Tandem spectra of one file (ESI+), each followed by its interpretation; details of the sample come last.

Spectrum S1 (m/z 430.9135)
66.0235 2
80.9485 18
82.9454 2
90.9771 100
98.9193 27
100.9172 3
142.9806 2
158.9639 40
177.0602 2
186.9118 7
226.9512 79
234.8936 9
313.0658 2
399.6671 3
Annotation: Reads as salt cluster ion (C6H6O12Na7+). It comes off at 0.3 min.

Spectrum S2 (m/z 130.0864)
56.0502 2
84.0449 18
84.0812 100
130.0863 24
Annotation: Tentatively Pipecolic acid, O=C(O)C1CCCCN1 (C6H11NO2, [M+H]+). Class: Carboxylic acids and derivatives. It comes off at 0.4 min.
Structure candidates for C6H11NO2 [M+H]+, most likely first: 0.70 Pipecolic acid, O=C(O)C1CCCCN1; 0.30 other
Peak formulas, by exact mass: 84.0449 C4H6NO+; 84.0812 C5H10N+; 130.0863 C6H12NO2+ precursor

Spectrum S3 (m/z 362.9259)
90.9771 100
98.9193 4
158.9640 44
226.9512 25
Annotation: Reads as inorganic or metal-containing ion. It comes off at 0.3 min.

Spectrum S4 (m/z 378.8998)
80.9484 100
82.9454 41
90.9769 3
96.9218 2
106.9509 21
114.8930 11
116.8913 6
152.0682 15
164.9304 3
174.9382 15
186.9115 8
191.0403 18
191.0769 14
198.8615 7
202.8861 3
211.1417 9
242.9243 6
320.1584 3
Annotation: Reads as inorganic or metal-containing ion. It comes off at 0.3 min.

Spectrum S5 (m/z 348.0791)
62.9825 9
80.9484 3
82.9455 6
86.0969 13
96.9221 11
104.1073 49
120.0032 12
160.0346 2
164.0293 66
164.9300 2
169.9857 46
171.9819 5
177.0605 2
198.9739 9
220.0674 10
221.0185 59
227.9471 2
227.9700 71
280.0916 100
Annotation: Small ions: 104.1073 C5H14NO+, 86.0969 C5H12N+. Commonly read as 104.1073 (choline), though other structures fit. No formula scored well. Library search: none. It comes off at 0.3 min.

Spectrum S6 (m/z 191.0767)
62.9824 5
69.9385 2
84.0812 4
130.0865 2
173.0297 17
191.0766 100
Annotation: No formula scored well. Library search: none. It comes off at 0.3 min.

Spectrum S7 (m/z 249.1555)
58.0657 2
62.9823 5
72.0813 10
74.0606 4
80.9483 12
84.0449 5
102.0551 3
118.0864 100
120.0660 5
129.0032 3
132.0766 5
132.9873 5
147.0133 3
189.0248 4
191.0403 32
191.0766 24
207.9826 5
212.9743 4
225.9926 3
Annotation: Best ion formula, uncertain: C9H21N4O4+. This ion alone may not settle the call. It comes off at 0.4 min.
Peak formulas, by exact mass: 72.0813 C4H10N+; 74.0606 C3H8NO+; 84.0449 C4H6NO+; 118.0864 C5H12NO2+; 120.0660 C4H10NO3+; 132.0766 C4H10N3O2+

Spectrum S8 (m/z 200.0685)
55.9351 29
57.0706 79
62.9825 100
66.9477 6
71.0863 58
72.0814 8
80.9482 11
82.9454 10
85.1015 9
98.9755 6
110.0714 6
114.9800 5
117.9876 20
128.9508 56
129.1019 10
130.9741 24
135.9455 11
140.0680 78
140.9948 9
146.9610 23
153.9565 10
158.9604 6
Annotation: Composition C7H15KNO3+; not identified further. This ion alone may not settle the call. It comes off at 0.3 min.

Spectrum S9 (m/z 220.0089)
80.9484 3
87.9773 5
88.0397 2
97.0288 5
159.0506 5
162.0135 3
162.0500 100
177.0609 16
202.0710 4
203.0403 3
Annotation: Reads as iron adduct ion (FeC6H14NO2S+). A better scan would help confirm this. It comes off at 0.4 min.

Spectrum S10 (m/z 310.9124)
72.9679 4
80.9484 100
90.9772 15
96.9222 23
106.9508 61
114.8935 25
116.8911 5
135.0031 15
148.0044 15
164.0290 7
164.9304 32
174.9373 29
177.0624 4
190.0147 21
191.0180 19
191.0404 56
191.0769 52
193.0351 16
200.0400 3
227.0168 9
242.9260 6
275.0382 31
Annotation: Reads as inorganic or metal-containing ion. A better scan would help confirm this. It comes off at 0.3 min.

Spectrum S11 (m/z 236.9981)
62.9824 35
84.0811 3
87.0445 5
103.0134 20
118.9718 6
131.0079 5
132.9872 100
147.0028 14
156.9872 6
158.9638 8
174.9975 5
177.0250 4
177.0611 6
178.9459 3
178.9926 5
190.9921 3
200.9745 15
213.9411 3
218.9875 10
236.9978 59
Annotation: Reads as inorganic or metal-containing ion. A better scan would help confirm this. It comes off at 0.4 min.

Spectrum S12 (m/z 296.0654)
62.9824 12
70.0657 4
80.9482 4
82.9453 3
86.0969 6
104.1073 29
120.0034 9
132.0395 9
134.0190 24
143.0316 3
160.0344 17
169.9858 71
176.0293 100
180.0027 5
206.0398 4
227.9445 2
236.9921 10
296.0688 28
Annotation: Best ion formula, uncertain: C8H20KNO6P+. It comes off at 0.3 min.

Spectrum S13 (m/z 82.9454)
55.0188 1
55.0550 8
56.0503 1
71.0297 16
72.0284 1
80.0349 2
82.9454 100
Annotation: No formula scored well. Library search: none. It comes off at 0.4 min.

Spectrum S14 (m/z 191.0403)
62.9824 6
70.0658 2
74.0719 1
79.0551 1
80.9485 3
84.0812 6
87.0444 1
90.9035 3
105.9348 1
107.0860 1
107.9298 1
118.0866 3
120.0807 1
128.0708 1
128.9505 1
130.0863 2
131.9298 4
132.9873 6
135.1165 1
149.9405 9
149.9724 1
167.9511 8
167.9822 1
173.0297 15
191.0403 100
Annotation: Mass differences fit H2O to 173.0297. No formula scored well. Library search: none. It comes off at 0.4 min.

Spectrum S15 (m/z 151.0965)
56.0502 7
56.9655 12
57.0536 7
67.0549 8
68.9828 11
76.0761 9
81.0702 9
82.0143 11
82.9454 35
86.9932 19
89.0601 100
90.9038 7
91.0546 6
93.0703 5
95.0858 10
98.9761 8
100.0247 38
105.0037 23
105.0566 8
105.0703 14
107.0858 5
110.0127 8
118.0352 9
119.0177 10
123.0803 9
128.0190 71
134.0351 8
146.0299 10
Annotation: Likely Triethylene glycol, OCCOCCOCCO (C6H14O4, [M+H]+). Some main peaks are unassigned, so the spectrum may be mixed. It comes off at 0.4 min.

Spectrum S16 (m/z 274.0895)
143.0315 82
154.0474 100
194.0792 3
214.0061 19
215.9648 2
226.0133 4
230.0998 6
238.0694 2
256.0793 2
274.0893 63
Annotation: Likely CC(NC(C=O)C(O)C(O)C(O)CO)C(=O)O (C9H17NO7, [M+Na]+). It comes off at 0.3 min.
Structure candidates for C9H17NO7 [M+Na]+, most likely first: 0.81 CC(NC(C=O)C(O)C(O)C(O)CO)C(=O)O; 0.03 CC(NC1C(O)OC(CO)C(O)C1O)C(=O)O (in silico); 0.16 other
Peak formulas, by exact mass: 143.0315 C4H8NaO4+; 154.0474 C5H9NNaO3+; 230.0998 C8H17NNaO5+; 274.0893 C9H17NNaO7+ precursor

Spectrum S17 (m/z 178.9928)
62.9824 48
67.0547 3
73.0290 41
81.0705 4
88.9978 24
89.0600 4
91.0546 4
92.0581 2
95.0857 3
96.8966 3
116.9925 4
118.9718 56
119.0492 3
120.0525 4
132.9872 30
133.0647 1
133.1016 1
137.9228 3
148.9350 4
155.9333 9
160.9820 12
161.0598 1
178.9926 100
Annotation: Mass differences fit H2O to 160.9820, CH2O2 to 132.9872, C2H4O2 to 118.9718. No formula scored well. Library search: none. It comes off at 0.4 min.

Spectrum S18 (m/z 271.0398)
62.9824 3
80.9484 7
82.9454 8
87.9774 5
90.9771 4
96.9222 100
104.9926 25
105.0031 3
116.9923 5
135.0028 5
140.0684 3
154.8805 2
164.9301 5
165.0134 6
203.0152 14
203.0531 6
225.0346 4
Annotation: Reads as inorganic or metal-containing ion. A better scan would help confirm this. It comes off at 0.3 min.

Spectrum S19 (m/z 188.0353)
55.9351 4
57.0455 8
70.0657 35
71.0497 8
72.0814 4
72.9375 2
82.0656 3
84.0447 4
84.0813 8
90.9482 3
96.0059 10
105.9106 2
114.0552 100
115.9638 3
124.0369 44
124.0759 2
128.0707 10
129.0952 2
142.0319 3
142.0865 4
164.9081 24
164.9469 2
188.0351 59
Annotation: Likely Methionine sulfoxide, C[S+]([O-])CCC(N)C(=O)O (C5H11NO3S, [M+Na]+). It comes off at 0.4 min.
Structure candidates for C5H11NO3S [M+Na]+, most likely first: 0.82 Methionine sulfoxide, C[S+]([O-])CCC(N)C(=O)O; 0.18 other
Peak formulas, by exact mass: 70.0657 C4H8N+; 71.0497 C4H7O+; 84.0447 C4H6NO+; 84.0813 C5H10N+; 96.0059 C2H3NNaO2+; 114.0552 C5H8NO2+; 124.0369 C4H7NNaO2+; 188.0351 C5H11NNaO3S+ precursor

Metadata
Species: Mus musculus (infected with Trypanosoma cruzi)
MS platform: Q Exactive
Study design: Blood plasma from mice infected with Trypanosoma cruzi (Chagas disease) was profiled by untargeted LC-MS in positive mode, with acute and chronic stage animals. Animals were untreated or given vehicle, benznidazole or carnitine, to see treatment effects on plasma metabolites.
Sample: material: blood plasma; health: acute Chagas disease; treatment: vehicle; extract: methanol (100%); latitude and longitude as deposited: 35.19 N, 97.44 W; method: polar C18, positive mode, Q Exactive
Title: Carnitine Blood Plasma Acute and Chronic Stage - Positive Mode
